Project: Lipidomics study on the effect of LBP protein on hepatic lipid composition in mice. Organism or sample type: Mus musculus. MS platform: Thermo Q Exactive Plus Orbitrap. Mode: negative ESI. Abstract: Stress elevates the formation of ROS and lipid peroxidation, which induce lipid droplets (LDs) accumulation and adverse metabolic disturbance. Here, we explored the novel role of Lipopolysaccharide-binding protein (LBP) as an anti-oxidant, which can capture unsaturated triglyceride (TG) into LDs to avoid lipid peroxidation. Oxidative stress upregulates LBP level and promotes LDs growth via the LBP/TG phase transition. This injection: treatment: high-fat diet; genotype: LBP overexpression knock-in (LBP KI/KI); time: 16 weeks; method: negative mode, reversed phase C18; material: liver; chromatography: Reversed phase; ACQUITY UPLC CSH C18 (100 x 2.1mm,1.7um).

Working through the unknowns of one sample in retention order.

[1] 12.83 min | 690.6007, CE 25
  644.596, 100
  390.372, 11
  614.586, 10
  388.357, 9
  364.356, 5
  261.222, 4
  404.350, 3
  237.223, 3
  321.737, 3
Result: Composition C43H80NO5-; not identified further.

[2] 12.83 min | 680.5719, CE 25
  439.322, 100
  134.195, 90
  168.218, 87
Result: Ion formula probably C42H79ClNO3-. This ion alone may not settle the call. Much of the strong signal is not assigned to this ion.

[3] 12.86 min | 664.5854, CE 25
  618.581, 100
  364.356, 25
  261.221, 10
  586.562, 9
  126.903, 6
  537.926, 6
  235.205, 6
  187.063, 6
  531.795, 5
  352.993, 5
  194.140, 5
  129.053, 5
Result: Composition C41H78NO5-; not identified further.

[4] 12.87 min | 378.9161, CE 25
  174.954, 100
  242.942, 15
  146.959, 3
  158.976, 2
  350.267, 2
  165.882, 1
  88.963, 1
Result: Likely inorganic or metal-containing ion.

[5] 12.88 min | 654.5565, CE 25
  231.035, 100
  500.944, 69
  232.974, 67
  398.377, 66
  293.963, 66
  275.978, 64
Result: Likely inorganic or metal-containing ion.

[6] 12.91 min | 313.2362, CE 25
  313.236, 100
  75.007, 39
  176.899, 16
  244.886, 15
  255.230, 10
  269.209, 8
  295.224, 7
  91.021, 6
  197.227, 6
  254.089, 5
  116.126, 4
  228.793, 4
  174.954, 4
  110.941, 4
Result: Ion formula probably C18H33O4-. A better scan would help confirm this.

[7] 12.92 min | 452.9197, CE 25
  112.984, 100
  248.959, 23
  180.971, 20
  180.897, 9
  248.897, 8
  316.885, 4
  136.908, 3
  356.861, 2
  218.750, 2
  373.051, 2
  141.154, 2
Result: Likely inorganic or metal-containing ion.

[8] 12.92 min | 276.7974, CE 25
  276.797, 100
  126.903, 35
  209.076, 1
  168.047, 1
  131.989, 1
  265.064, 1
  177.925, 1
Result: Likely inorganic or metal-containing ion. A better scan would help confirm this.

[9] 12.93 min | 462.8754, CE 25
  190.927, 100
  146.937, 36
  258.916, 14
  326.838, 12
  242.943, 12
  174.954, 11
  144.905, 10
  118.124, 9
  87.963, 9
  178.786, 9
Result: Likely inorganic or metal-containing ion.

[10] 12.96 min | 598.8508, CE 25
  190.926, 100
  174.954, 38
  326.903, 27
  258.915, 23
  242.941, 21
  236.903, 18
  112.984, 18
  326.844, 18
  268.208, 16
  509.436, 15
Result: Likely inorganic or metal-containing ion.

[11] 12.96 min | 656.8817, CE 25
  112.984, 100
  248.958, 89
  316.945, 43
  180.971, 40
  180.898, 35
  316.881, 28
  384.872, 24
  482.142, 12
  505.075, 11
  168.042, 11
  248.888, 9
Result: Likely inorganic or metal-containing ion.

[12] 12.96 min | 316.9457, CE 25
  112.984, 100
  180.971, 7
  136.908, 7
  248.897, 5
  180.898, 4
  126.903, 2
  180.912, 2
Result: Likely inorganic or metal-containing ion. The spectrum may be mixed.

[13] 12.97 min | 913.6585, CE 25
  112.984, 100 = C2H2NaO4-
  785.646, 16
  854.065, 2
  446.080, 2
  107.044, 2
  75.021, 2
  126.904, 2
Result: Ion formula probably C48H95N2NaO10P-. This ion alone may not settle the call.

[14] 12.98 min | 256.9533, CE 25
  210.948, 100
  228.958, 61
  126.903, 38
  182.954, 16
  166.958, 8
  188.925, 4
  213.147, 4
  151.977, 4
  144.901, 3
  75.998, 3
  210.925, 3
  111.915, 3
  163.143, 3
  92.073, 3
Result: Likely inorganic or metal-containing ion. The spectrum may be mixed.

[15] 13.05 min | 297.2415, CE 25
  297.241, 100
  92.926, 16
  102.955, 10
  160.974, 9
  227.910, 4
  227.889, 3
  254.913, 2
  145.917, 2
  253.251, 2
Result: Likely inorganic or metal-containing ion.

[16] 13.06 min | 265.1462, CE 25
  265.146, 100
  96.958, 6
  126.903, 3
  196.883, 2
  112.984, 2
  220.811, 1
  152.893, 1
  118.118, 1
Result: Likely inorganic or metal-containing ion.
